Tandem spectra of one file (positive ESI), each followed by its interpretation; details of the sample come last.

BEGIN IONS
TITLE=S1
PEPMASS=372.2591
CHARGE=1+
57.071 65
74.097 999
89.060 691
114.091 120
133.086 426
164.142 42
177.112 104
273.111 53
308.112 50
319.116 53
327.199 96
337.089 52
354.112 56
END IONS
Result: Tentative composition C16H38NO8+. Confidence 0.64. RT 152 s.
Annotated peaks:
- 57.071: C4H9+
- 89.060: C4H9O2+
- 133.086: C6H13O3+
- 177.112: C8H17O4+

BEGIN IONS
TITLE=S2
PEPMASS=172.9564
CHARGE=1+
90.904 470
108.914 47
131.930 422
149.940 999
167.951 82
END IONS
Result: Reads as inorganic or metal-containing ion. Confidence 0.80. RT 153 s.

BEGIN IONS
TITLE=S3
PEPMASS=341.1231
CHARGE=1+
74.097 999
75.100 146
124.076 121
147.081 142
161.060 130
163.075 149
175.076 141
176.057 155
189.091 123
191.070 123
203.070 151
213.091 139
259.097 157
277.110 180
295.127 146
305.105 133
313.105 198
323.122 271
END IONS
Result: Tentative composition C16H21O8+. A better scan would help confirm this. RT 153 s.

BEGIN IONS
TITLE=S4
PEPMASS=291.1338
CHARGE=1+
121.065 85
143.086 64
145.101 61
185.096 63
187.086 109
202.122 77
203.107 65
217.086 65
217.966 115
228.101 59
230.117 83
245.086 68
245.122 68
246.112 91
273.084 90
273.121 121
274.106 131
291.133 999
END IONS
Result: Tentative composition C15H19N2O4+. Confidence 0.82. RT 154 s.
Annotated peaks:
- 121.065: C8H9O+
- 143.086: C11H11+
- 145.101: C11H13+
- 185.096: C13H13O+
- 187.086: C11H11N2O+
- 202.122: C13H16NO+
- 203.107: C13H15O2+
- 217.086: C13H13O3+
- 246.112: C14H16NO3+
- 291.133: C15H19N2O4+ precursor

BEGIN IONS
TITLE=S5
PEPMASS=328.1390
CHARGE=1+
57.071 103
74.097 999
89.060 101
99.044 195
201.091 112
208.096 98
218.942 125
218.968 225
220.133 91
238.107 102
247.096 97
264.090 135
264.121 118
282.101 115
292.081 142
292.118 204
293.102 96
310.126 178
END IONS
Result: Tentative composition C15H22NO7+. Confidence 0.83. RT 155 s.
Annotated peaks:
- 57.071: C4H9+
- 74.097: C4H12N+
- 89.060: C4H9O2+
- 99.044: C5H7O2+
- 201.091: C13H13O2+
- 208.096: C11H14NO3+
- 220.133: C13H18NO2+
- 238.107: C12H16NO4+
- 292.118: C15H18NO5+
- 293.102: C15H17O6+

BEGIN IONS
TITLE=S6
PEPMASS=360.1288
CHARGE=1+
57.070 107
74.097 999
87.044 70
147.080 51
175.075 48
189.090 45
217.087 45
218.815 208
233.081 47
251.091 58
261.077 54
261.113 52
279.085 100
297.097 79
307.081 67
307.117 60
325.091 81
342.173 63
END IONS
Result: Tentative composition C15H22NO9+. Confidence 0.80. RT 155 s.
Annotated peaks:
- 57.070: C4H9+
- 87.044: C4H7O2+
- 147.080: C10H11O+
- 217.087: C13H13O3+
- 233.081: C13H13O4+
- 261.077: C14H13O5+
- 297.097: C14H17O7+

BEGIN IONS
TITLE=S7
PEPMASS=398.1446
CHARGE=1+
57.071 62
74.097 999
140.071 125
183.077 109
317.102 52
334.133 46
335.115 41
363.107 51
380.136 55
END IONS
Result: Tentative composition C18H24NO9+. A better scan would help confirm this. Confidence 0.81. RT 155 s.
Annotated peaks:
- 57.071: C4H9+
- 74.097: C4H12N+
- 140.071: C7H10NO2+
- 317.102: C17H17O6+
- 380.136: C18H22NO8+

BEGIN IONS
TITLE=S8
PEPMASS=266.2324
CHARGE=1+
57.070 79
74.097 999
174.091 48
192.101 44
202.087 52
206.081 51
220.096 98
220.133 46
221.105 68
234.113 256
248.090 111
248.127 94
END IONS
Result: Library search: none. Formula: undetermined. By mass alone: 74.097 C4H12N+, 57.070 C4H9+. RT 155 s.

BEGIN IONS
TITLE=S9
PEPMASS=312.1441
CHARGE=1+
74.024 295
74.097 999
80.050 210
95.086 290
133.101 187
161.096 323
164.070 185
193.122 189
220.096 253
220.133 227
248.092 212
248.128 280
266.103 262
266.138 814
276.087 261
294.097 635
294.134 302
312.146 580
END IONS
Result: C15H22NO6+; most likely C15H21NO6 as [M+H]+. No structure assigned. Confidence 0.76. RT 157 s.
Annotated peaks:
- 74.024: C2H4NO2+
- 74.097: C4H12N+
- 80.050: C5H6N+
- 95.086: C7H11+
- 133.101: C10H13+
- 161.096: C11H13O+
- 164.070: C9H10NO2+
- 193.122: C12H17O2+
- 220.133: C13H18NO2+
- 248.092: C13H14NO4+
- 266.103: C13H16NO5+
- 294.134: C15H20NO5+
- 312.146: C15H22NO6+ precursor
Structure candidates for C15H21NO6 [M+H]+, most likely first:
- Domoic acid, CC(=CC=CC(C)C(=O)O)C1CNC(C(=O)O)C1CC(=O)O, p=0.36
- other, p=0.64

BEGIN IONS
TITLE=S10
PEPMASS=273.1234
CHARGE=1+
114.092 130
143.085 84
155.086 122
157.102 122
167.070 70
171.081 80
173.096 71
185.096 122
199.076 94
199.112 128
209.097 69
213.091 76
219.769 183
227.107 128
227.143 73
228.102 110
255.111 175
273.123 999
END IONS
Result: Tentative composition C15H17N2O3+. Confidence 0.63. RT 157 s.
Annotated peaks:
- 114.092: C6H12NO+
- 143.085: C11H11+
- 155.086: C12H11+
- 157.102: C12H13+
- 171.081: C12H11O+
- 173.096: C12H13O+
- 185.096: C13H13O+
- 199.076: C13H11O2+
- 199.112: C14H15O+
- 213.091: C14H13O2+
- 228.102: C14H14NO2+
- 273.123: C15H17N2O3+ precursor

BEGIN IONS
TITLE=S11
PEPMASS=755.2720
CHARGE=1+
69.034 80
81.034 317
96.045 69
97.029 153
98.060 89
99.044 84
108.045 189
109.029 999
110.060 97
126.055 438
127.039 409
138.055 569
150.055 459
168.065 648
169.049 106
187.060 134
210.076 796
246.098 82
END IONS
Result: Tentative composition C30H47N2O20+. Confidence 0.55. RT 159 s.
Annotated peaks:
- 69.034: C4H5O+
- 81.034: C5H5O+
- 96.045: C5H6NO+
- 97.029: C5H5O2+
- 98.060: C5H8NO+
- 99.044: C5H7O2+
- 108.045: C6H6NO+
- 109.029: C6H5O2+
- 110.060: C6H8NO+
- 126.055: C6H8NO2+
- 127.039: C6H7O3+
- 138.055: C7H8NO2+
- 150.055: C8H8NO2+
- 168.065: C8H10NO3+
- 169.049: C8H9O4+
- 187.060: C8H11O5+
- 210.076: C10H12NO4+
- 246.098: C10H16NO6+

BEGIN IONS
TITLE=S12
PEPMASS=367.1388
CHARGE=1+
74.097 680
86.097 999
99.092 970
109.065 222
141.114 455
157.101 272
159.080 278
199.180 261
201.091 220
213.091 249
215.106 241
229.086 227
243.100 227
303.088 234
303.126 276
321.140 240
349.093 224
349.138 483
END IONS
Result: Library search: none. Formula: undetermined. By mass alone: 157.101 C12H13+, 141.114 C6H13N4+, 109.065 C7H9O+, 99.092 C5H11N2+, 86.097 C5H12N+, 74.097 C4H12N+. RT 160 s.

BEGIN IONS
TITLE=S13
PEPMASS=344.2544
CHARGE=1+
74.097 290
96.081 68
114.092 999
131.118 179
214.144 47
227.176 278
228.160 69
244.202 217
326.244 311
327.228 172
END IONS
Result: C17H34N3O4+; most likely C17H33N3O4 as [M+H]+. No structure assigned. Confidence 0.88. RT 160 s.
Annotated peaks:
- 74.097: C4H12N+
- 96.081: C6H10N+
- 114.092: C6H12NO+
- 131.118: C6H15N2O+
- 214.144: C11H20NO3+
- 227.176: C12H23N2O2+
- 228.160: C12H22NO3+
- 244.202: C12H26N3O2+
- 327.228: C17H31N2O4+

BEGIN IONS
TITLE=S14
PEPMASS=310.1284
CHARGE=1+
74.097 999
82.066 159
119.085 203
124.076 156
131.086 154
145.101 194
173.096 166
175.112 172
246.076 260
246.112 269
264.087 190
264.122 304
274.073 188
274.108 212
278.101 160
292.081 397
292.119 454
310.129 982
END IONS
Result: C15H20NO6+; most likely C15H19NO6 as [M+H]+. No structure assigned. Confidence 0.78. RT 160 s.
Annotated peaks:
- 74.097: C4H12N+
- 82.066: C5H8N+
- 119.085: C9H11+
- 124.076: C7H10NO+
- 131.086: C10H11+
- 173.096: C12H13O+
- 175.112: C12H15O+
- 246.076: C13H12NO4+
- 246.112: C14H16NO3+
- 264.087: C13H14NO5+
- 274.108: C15H16NO4+
- 292.119: C15H18NO5+
- 310.129: C15H20NO6+ precursor

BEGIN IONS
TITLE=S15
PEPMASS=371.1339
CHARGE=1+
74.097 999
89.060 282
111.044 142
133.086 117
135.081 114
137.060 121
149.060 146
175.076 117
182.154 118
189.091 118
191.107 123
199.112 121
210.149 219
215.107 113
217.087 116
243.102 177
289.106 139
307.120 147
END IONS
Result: Tentative composition C17H23O9+. Confidence 0.60. RT 163 s.
Annotated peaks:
- 89.060: C4H9O2+
- 111.044: C6H7O2+
- 133.086: C6H13O3+
- 135.081: C9H11O+
- 137.060: C8H9O2+
- 149.060: C9H9O2+
- 175.076: C11H11O2+
- 189.091: C12H13O2+
- 191.107: C12H15O2+
- 199.112: C14H15O+
- 215.107: C14H15O2+
- 217.087: C13H13O3+
- 243.102: C15H15O3+

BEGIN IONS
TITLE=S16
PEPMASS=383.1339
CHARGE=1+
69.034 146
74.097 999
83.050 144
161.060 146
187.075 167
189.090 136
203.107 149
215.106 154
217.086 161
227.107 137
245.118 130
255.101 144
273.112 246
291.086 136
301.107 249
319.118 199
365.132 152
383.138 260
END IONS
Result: C18H23O9+; most likely C18H22O9 as [M+H]+. No structure assigned. Confidence 0.94. RT 164 s.
Annotated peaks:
- 69.034: C4H5O+
- 83.050: C5H7O+
- 161.060: C10H9O2+
- 187.075: C12H11O2+
- 203.107: C13H15O2+
- 215.106: C14H15O2+
- 217.086: C13H13O3+
- 227.107: C15H15O2+
- 245.118: C15H17O3+
- 273.112: C16H17O4+
- 301.107: C17H17O5+
- 319.118: C17H19O6+
- 383.138: C18H23O9+ precursor

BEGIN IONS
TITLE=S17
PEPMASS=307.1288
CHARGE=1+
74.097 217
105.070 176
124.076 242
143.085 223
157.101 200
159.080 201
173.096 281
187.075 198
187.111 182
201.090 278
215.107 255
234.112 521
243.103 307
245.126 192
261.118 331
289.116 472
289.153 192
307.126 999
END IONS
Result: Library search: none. Formula: undetermined. By mass alone: 157.101 C12H13+, 143.085 C11H11+, 124.076 C7H10NO+, 105.070 C8H9+, 74.097 C4H12N+. RT 164 s.

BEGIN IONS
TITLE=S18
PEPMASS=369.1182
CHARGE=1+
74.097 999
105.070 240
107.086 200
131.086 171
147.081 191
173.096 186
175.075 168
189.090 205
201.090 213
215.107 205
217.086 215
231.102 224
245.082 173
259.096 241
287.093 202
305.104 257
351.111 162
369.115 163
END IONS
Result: C17H21O9+; most likely C17H20O9 as [M+H]+. No structure assigned. Confidence 0.84. RT 165 s.
Annotated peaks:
- 105.070: C8H9+
- 107.086: C8H11+
- 131.086: C10H11+
- 147.081: C10H11O+
- 173.096: C12H13O+
- 175.075: C11H11O2+
- 189.090: C12H13O2+
- 215.107: C14H15O2+
- 217.086: C13H13O3+
- 231.102: C14H15O3+
- 245.082: C14H13O4+
- 259.096: C15H15O4+
- 287.093: C16H15O5+
- 369.115: C17H21O9+ precursor

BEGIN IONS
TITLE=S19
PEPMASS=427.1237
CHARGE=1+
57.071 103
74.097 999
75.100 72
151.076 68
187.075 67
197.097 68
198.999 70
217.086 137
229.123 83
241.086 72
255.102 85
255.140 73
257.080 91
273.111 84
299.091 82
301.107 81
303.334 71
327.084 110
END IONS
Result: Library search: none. Formula: undetermined. By mass alone: 151.076 C9H11O2+, 74.097 C4H12N+. RT 166 s.

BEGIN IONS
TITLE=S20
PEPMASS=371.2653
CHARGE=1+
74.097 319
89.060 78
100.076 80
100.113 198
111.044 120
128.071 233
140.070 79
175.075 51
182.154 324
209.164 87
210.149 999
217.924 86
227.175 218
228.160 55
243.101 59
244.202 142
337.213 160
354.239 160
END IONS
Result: Tentatively N'-[6-[(6-amino-6-oxohexanoyl)amino]hexyl]hexanediamide, NC(=O)CCCCC(=O)NCCCCCCNC(=O)CCCCC(N)=O or a related isomer (C18H34N4O4, [M+H]+). Confidence 0.51. RT 166 s.
Annotated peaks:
- 74.097: C4H12N+
- 100.076: C5H10NO+
- 100.113: C6H14N+
- 111.044: C6H7O2+
- 128.071: C6H10NO2+
- 140.070: C7H10NO2+
- 175.075: C11H11O2+
- 182.154: C11H20NO+
- 210.149: C12H20NO2+
- 227.175: C12H23N2O2+
- 228.160: C12H22NO3+
- 244.202: C12H26N3O2+
- 354.239: C18H32N3O4+
Structure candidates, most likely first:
- N'-[6-[(6-amino-6-oxohexanoyl)amino]hexyl]hexanediamide, NC(=O)CCCCC(=O)NCCCCCCNC(=O)CCCCC(N)=O as [M+H]+, p=0.41
- O=C1CCCCC(=O)NC(=O)CCCCC(=O)NCCCCCCN1 as [M+NH4]+ (in silico), p=0.03
- other, p=0.56

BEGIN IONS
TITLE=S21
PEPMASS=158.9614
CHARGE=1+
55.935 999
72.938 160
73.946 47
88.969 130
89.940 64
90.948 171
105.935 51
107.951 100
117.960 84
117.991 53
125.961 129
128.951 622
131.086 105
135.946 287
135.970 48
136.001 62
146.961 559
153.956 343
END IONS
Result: Reads as inorganic or metal-containing ion. Confidence 0.80. RT 168 s.

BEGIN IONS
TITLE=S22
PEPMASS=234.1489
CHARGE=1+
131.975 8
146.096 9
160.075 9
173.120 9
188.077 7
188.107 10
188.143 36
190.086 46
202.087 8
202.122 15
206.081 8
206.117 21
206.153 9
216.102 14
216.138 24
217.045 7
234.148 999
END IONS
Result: The ion is C14H20NO2+. A better scan would help confirm this. Confidence 0.98. RT 168 s.
Annotated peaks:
- 146.096: C10H12N+
- 173.120: C12H15N+•
- 188.107: C12H14NO+
- 188.143: C13H18N+
- 190.086: C11H12NO2+
- 206.117: C12H16NO2+
- 216.138: C14H18NO+
- 234.148: C14H20NO2+ precursor

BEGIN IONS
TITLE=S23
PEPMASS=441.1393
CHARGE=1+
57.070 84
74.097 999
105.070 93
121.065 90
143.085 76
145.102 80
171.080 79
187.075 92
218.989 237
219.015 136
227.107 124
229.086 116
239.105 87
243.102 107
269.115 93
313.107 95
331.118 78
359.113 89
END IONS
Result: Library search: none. Formula: undetermined. By mass alone: 145.102 C11H13+, 143.085 C11H11+, 121.065 C8H9O+, 105.070 C8H9+, 74.097 C4H12N+, 57.070 C4H9+. RT 168 s.

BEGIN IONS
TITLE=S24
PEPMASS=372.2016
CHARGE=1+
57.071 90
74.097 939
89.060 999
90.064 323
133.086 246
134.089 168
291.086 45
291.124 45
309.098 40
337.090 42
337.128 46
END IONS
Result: Tentative composition C18H30NO7+. A better scan would help confirm this. Confidence 0.82. RT 169 s.
Annotated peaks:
- 57.071: C4H9+
- 74.097: C4H12N+
- 89.060: C4H9O2+
- 133.086: C6H13O3+
- 291.124: C16H19O5+

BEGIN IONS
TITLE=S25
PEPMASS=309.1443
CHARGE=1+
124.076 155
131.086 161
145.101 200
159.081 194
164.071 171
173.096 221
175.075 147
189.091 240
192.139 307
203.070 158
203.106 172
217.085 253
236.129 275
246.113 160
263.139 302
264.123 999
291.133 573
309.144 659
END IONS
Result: The ion is C15H21N2O5+. A better scan would help confirm this. Confidence 0.97. RT 169 s.
Annotated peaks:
- 124.076: C7H10NO+
- 131.086: C10H11+
- 145.101: C11H13+
- 159.081: C11H11O+
- 164.071: C9H10NO2+
- 173.096: C12H13O+
- 175.075: C11H11O2+
- 189.091: C12H13O2+
- 192.139: C12H18NO+
- 203.070: C12H11O3+
- 203.106: C13H15O2+
- 236.129: C13H18NO3+
- 246.113: C14H16NO3+
- 263.139: C14H19N2O3+
- 264.123: C14H18NO4+
- 309.144: C15H21N2O5+ precursor

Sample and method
Source given for the study: environmental samples
Instrument: Q Exactive
Sample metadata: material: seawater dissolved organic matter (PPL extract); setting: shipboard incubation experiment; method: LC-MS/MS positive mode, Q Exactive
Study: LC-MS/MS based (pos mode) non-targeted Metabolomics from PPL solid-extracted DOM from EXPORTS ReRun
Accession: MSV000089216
